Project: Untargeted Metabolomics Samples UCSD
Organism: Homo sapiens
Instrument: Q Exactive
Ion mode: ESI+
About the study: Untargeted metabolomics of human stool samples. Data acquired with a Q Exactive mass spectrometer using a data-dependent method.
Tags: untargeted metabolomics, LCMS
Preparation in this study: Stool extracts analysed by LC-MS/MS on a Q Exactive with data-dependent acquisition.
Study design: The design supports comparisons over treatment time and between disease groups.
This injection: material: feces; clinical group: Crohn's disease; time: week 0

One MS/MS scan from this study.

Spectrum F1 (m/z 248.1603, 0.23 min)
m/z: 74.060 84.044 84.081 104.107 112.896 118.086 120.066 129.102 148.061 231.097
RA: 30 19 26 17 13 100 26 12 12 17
annotation: [C3H8NO+] [C4H6NO+] [C5H10N+] [C5H14NO+] - [C5H12NO2+] [C4H10NO3+] [C6H13N2O+] [C5H10NO4+] -
-> Ion formula probably C10H22N3O4+. (p = 0.53).
Ranked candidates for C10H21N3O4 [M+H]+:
- Lysyl threonine, CC(O)C(NC(=O)C(N)CCCCN)C(=O)O (12%)
- something else (88%)
